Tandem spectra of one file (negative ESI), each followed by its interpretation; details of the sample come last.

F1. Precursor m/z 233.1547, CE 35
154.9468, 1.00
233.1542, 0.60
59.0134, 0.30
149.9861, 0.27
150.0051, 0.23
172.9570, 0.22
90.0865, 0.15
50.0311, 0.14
Tentative composition C15H21O2-. This scan alone may not settle the call. Some main peaks are unassigned, so the spectrum may be mixed. Retention time: 17.9 min.

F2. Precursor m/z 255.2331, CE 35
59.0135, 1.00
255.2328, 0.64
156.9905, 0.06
C16H31O2-; most likely C16H32O2 as [M-H]-. No structure assigned. (p = 0.82). Retention time: 17.9 min.
Candidates for C16H32O2 [M-H]-, with the chance of each: Tetradecyl acetate, CCCCCCCCCCCCCCOC(C)=O 0.19; tetradecan-2-yl acetate, CCCCCCCCCCCCC(C)OC(C)=O 0.03; other 0.78
Peak formulas, by exact mass: 255.2328 C16H31O2- precursor; 59.0135 C2H3O2-

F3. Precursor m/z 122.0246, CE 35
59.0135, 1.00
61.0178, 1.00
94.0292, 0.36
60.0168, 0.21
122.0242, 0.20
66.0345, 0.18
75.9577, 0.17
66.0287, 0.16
C6H4NO2-; most likely C6H5NO2 as [M-H]-. No structure assigned. Retention time: 17.9 min.

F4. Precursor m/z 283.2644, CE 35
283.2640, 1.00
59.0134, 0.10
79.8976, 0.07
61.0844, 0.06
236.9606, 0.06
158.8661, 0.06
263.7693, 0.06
Tentative composition C18H35O2-. Retention time: 17.9 min.

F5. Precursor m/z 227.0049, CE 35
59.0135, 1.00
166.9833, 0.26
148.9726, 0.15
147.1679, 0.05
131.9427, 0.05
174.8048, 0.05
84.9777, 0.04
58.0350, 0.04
Losses from the precursor: C2H4O2 to 166.9833. No confident formula. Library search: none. Retention time: 17.9 min.

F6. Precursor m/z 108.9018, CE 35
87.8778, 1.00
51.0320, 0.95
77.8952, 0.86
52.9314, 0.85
Reads as inorganic or metal-containing ion. (p = 0.65). Retention time: 17.9 min.

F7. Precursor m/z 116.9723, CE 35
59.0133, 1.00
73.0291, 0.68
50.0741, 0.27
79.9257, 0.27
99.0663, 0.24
No confident formula. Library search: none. Retention time: 17.9 min.

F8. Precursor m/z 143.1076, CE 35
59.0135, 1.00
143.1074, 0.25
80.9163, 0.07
C8H15O2-; most likely C8H16O2 as [M-H]-. No structure assigned. (p = 0.75). Retention time: 17.9 min.
Candidates for C8H16O2 [M-H]-, with the chance of each: Hexyl acetate, CCCCCCOC(C)=O 0.15; Methyl heptanoate, CCCCCCC(=O)OC 0.11; 3,3-dimethylhexanoic acid, CCCC(C)(C)CC(=O)O 0.06; Isopropyl isovalerate, CC(C)CC(=O)OC(C)C 0.05; octanoate, CCCCCCCC(=O)O 0.05; other 0.58
Peak formulas, by exact mass: 143.1074 C8H15O2- precursor; 59.0135 C2H3O2- (C6H12 lost)

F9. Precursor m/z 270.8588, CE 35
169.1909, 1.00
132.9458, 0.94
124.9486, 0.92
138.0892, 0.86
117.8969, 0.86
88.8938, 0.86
Reads as inorganic or metal-containing ion. (p = 0.65). Retention time: 17.9 min.

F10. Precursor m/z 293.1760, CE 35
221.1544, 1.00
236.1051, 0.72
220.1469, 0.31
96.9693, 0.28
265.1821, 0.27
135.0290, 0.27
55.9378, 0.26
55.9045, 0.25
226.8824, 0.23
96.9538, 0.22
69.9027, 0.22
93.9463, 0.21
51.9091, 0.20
The ion is C17H25O4-. Retention time: 17.9 min.

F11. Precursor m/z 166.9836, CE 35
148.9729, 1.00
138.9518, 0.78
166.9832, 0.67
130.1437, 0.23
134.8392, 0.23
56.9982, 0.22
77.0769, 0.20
Reads as inorganic or metal-containing ion. This scan alone may not settle the call. (p = 0.78). Retention time: 18.0 min.

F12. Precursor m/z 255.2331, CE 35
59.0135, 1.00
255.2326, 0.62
C16H31O2-; most likely C16H32O2 as [M-H]-. No structure assigned. (p = 0.77). Retention time: 18.0 min.
Candidates for C16H32O2 [M-H]-, with the chance of each: Tetradecyl acetate, CCCCCCCCCCCCCCOC(C)=O 0.25; tetradecan-2-yl acetate, CCCCCCCCCCCCC(C)OC(C)=O 0.05; tetradecan-7-yl acetate, CCCCCCCC(CCCCCC)OC(C)=O 0.05; tetradecan-6-yl acetate, CCCCCCCCC(CCCCC)OC(C)=O 0.03; other 0.62
Peak formulas, by exact mass: 255.2326 C16H31O2- precursor; 59.0135 C2H3O2-

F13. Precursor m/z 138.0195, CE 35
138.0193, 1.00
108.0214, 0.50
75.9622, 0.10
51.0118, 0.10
C6H4NO3-; most likely C6H5NO3 as [M-H]-. No structure assigned. Retention time: 18.0 min.

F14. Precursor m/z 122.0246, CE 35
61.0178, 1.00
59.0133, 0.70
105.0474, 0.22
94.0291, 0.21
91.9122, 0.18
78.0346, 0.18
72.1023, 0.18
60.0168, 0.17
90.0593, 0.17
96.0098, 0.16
C6H4NO2-; most likely C6H5NO2 as [M-H]-. No structure assigned. Retention time: 18.0 min.

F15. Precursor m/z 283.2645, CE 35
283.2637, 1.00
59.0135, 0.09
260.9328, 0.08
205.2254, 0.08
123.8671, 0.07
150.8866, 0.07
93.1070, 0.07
The ion is C18H35O2-. Retention time: 18.0 min.

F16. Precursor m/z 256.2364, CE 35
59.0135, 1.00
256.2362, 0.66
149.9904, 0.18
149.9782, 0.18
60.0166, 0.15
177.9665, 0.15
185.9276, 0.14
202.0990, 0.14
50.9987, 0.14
The ion is C16H31O2-. The selected precursor is its M+1 isotope peak. Retention time: 18.0 min.

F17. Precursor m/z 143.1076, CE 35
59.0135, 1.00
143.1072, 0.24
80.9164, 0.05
C8H15O2-; most likely C8H16O2 as [M-H]-. No structure assigned. This scan alone may not settle the call. (p = 0.81). Retention time: 18.0 min.
Candidates for C8H16O2 [M-H]-, with the chance of each: Hexyl acetate, CCCCCCOC(C)=O 0.22; other 0.78
Peak formulas, by exact mass: 143.1072 C8H15O2- precursor; 59.0135 C2H3O2- (C6H12 lost)

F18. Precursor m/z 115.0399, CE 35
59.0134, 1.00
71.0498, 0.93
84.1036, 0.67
Tentative composition C5H7O3-. (p = 0.89). Retention time: 18.0 min.
Peak formulas, by exact mass: 71.0498 C4H7O- (CO2 lost); 59.0134 C2H3O2- (C3H4O lost)

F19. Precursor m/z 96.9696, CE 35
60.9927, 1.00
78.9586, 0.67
CH2ClO3-; most likely CH3ClO3 as [M-H]-. No structure assigned. This scan alone may not settle the call. (p = 0.79). Retention time: 18.0 min.
Candidates, with the chance of each: chloromethanetriol, OC(O)(O)Cl as [M-H]- 0.23; Carbonic acid, O=C(O)O as [M+Cl]- 0.09; other 0.68
Peak formulas, by exact mass: 78.9586 CClO2- (H2O lost); 60.9927 CHO3- (HCl lost)

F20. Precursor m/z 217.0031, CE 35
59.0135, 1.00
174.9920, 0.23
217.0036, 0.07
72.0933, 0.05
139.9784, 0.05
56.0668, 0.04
Losses from the precursor: C2H2O to 174.9920. No confident formula. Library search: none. Retention time: 18.0 min.

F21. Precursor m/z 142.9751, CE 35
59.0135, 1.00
Tentative composition C2H4ClO5-. Another ion of the same compound would help confirm this. (p = 0.72) The spectrum may be mixed. Retention time: 18.0 min.

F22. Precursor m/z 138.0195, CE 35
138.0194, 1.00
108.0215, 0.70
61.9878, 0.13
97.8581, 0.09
The ion is C6H4NO3-. Retention time: 18.1 min.

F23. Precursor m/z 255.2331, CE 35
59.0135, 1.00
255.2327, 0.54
C16H31O2-; most likely C16H32O2 as [M-H]-. No structure assigned. (p = 0.77). Retention time: 18.1 min.
Candidates for C16H32O2 [M-H]-, with the chance of each: Tetradecyl acetate, CCCCCCCCCCCCCCOC(C)=O 0.25; tetradecan-2-yl acetate, CCCCCCCCCCCCC(C)OC(C)=O 0.03; other 0.72
Peak formulas, by exact mass: 255.2327 C16H31O2- precursor; 59.0135 C2H3O2-

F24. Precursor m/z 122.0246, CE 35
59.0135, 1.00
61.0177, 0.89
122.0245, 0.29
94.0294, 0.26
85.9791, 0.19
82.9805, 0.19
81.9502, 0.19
C6H4NO2-; most likely C6H5NO2 as [M-H]-. No structure assigned. Retention time: 18.1 min.

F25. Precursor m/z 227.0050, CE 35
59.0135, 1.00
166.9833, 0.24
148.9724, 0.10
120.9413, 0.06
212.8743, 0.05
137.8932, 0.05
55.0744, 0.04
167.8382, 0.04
Losses from the precursor: C2H4O2 to 166.9833. Candidate ion formulas, none certain: C6H11O5S2- (51% of fragment height). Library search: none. Retention time: 18.1 min.

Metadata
Species: Vibrio cholerae
Acquired on: Thermo Fusion Orbitrap
Strain: N16961 background
Method: hilic neg
Material: bacterial cells
This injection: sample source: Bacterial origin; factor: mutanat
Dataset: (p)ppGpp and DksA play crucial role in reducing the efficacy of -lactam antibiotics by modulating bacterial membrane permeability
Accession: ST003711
